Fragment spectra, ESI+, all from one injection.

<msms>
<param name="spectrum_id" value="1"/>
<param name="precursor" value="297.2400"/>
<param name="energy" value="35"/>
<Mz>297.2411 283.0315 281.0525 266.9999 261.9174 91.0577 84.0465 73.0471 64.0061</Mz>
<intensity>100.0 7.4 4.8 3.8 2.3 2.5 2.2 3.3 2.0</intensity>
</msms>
The ion is C16H34NaO3+. This ion alone may not settle the call. RT 351 s.

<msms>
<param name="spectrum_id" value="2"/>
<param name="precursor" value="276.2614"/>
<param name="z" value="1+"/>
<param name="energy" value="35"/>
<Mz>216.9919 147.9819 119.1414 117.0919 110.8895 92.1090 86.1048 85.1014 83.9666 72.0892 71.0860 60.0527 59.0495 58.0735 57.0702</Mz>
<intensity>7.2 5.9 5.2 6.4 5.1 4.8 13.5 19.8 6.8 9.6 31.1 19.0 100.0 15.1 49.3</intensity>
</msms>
Likely formula C16H34O3 ([M+H]+, ion C16H35O3+). The selected precursor is its M+1 isotope peak. (p = 0.92). RT 351 s.

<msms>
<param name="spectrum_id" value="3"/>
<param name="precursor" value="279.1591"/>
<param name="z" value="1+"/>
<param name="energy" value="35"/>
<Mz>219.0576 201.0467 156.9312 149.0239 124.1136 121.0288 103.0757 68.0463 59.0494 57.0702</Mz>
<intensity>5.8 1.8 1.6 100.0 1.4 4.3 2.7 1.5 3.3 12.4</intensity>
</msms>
Fragments: 149.0239 C8H5O3+, 121.0288 C7H5O2+, 57.0702 C4H9+. Likely Dibutyl phthalate, CCCCOC(=O)c1ccccc1C(=O)OCCCC or a close isomer (C16H22O4, [M+H]+). (p = 0.82). RT 351 s.
Possible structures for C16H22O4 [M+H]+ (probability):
  Dibutyl phthalate, CCCCOC(=O)c1ccccc1C(=O)OCCCC: 0.82
  Diisobutyl phthalate, CC(C)COC(=O)c1ccccc1C(=O)OCC(C)C: 0.06
  something else: 0.12

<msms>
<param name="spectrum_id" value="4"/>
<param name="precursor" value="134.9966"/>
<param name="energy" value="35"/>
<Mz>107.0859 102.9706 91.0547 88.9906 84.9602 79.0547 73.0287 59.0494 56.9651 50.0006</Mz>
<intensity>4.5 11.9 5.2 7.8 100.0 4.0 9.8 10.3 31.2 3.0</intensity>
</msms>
Likely calcium adduct ion: CaC2H7O4+. (p = 0.78) The spectrum may be mixed. RT 351 s.

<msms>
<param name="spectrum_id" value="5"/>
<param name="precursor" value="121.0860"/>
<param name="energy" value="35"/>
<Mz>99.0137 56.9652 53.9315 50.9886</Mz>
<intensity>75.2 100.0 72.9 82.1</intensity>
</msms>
Likely formula C5H12O3 ([M+H]+, ion C5H13O3+). Some main peaks are unassigned, so the spectrum may be mixed. The spectrum may be mixed. RT 351 s.

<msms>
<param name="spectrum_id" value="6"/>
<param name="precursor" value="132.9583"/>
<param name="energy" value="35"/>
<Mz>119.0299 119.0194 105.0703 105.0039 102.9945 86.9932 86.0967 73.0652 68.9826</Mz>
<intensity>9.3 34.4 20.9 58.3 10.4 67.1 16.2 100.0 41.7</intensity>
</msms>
Unassigned. The spectrum may be mixed. RT 351 s.

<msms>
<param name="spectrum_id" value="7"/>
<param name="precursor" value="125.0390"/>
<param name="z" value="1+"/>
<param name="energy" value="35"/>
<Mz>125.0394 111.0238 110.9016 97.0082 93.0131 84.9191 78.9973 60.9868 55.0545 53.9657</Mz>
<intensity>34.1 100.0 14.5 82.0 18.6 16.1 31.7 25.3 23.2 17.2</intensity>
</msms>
Likely aluminium adduct ion: AlC2H10O4+. (p = 0.86). RT 351 s.

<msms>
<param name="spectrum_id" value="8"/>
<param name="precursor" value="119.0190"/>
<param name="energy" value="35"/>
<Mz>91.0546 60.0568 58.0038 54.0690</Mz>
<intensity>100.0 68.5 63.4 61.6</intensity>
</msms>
Likely magnesium adduct ion: MgC2H7O4+. A better scan would help confirm this. (p = 0.73). RT 352 s.

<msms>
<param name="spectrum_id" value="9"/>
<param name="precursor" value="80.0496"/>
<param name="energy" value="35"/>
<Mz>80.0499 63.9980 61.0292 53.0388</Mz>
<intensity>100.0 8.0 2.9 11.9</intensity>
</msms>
The ion is C5H6N+. A better scan would help confirm this. (p = 0.94). RT 352 s.

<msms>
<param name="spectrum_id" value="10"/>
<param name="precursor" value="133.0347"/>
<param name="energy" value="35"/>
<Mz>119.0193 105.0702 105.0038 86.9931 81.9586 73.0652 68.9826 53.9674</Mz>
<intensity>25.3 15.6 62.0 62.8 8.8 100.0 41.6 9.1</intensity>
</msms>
Likely magnesium adduct ion: MgC3H9O4+. (p = 0.97) The spectrum may be mixed. RT 353 s.

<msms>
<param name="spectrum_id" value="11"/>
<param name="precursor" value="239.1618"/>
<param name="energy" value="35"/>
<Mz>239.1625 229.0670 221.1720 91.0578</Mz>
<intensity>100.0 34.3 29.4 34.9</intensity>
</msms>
Likely siloxane background ion. A better scan would help confirm this. (p = 0.93) The spectrum may be mixed. RT 353 s.

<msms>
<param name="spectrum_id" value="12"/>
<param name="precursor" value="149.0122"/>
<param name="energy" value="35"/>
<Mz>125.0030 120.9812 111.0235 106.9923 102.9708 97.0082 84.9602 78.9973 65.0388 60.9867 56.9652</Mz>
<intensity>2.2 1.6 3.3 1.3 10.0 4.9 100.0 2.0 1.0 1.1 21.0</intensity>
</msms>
Likely calcium adduct ion: CaC3H9O4+. (p = 0.72) The spectrum may be mixed. RT 353 s.

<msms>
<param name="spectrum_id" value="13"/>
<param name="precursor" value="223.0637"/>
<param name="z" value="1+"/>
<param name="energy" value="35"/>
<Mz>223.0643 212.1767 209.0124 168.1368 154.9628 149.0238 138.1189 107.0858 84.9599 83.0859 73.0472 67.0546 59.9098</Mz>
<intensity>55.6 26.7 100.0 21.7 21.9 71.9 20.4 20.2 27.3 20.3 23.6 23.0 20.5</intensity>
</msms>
By mass alone: 107.0858 C8H11+, 83.0859 C6H11+, 67.0546 C5H7+. RT 353 s.

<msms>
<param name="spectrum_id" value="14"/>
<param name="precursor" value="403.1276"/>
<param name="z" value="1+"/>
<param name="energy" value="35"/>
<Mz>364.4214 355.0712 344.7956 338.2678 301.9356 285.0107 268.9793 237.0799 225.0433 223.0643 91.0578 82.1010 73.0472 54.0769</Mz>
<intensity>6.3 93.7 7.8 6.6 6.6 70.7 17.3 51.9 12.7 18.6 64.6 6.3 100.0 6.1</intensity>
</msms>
Likely siloxane background ion. (p = 0.95). RT 353 s.

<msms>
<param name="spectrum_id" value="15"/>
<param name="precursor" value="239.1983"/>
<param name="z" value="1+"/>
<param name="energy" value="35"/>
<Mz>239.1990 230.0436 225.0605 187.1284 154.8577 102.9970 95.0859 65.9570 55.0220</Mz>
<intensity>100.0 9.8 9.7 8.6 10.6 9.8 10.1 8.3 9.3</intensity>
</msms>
Tentative composition C13H28NaO2+. This ion alone may not settle the call. RT 354 s.

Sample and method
Source: Vibrio cholerae
MS platform: Thermo Fusion Orbitrap
Run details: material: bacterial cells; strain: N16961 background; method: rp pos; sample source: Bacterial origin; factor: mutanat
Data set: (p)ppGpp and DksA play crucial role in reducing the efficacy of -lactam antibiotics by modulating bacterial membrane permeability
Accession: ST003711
